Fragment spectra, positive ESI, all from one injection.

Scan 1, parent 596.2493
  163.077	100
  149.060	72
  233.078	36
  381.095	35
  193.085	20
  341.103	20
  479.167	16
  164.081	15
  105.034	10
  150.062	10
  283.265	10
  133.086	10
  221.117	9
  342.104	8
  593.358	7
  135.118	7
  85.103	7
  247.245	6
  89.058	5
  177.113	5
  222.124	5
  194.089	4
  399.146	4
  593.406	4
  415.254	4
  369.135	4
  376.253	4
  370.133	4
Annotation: Ion formula probably C32H38NO10+. This ion alone may not settle the call. (p = 0.70). RT 6.4 min.
Peak assignments: 105.034 C7H5O+; 133.086 C6H13O3+; 135.118 C10H15+; 149.060 C9H9O2+; 163.077 C10H11O2+; 177.113 C8H17O4+; 221.117 C13H17O3+; 341.103 C19H17O6+; 399.146 C22H23O7+

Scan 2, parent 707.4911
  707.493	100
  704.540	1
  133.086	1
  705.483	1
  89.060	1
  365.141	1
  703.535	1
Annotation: Ion formula C35H72NaO12+; adduct and structure open. This ion alone may not settle the call. RT 6.8 min.

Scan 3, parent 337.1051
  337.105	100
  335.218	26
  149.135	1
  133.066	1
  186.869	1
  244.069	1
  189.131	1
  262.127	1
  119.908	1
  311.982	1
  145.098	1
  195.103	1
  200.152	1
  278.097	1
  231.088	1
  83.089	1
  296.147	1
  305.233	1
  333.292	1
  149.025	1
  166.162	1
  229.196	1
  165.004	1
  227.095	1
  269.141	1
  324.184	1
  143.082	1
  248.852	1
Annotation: Ion formula C18H18NaO5+; adduct and structure open. This ion alone may not settle the call. RT 5.3 min.

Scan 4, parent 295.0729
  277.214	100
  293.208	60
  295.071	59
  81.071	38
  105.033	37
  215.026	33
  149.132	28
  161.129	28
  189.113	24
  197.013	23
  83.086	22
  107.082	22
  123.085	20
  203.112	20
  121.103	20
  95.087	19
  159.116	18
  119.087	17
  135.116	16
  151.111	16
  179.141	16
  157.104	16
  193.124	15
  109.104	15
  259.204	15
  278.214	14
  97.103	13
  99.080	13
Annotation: Small ions: 95.087 C7H11+, 83.086 C6H11+, 81.071 C6H9+. RT 5.9 min.

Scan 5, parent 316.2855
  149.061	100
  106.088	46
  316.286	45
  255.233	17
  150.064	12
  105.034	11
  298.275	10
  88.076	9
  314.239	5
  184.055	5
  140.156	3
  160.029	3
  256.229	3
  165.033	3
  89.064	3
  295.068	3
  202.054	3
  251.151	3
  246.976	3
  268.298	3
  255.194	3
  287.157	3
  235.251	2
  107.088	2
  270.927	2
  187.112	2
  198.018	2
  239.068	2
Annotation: Ion formula probably C18H38NO3+. The call may need more than this one scan. RT 5.9 min.

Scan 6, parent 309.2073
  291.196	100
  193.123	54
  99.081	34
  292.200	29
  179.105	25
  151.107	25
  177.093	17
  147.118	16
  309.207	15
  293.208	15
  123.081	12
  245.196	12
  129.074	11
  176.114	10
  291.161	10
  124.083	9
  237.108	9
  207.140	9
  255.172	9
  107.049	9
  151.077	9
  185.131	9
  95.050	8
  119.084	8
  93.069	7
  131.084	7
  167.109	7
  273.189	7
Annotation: Candidate ion formulas, none certain: C18H29O4+, score 0.91. Top candidate: [M+H]+ of C18H28O4. Under C18H29O4+: peaks explained: 291.196 C18H27O3+, 193.123 C12H17O2+, 177.093 C11H13O2+, 151.077 C9H11O2+, 147.118 C11H15+, 123.081 C8H11O+, 107.049 C7H7O+, 99.081 C6H11O+, 95.050 C6H7O+. RT 5.2 min.

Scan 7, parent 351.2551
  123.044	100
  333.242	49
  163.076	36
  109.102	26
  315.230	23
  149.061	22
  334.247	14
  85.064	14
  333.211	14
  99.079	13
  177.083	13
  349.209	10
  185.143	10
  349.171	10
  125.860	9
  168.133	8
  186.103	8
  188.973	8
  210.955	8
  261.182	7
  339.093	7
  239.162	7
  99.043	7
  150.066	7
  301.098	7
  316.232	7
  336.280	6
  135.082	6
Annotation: Small ions: 135.082 C9H11O+, 109.102 C8H13+. RT 4.9 min.

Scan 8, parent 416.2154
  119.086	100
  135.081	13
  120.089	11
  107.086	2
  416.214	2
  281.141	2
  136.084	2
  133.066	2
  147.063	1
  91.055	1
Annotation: Small ions: 135.081 C9H11O+, 119.086 C9H11+. RT 5.1 min.

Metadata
Mass spectrometer: maXis
Study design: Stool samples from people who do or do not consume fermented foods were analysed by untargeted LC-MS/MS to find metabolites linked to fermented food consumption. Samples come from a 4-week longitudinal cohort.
Sample: run type: blank
Study: Danone fermentation study
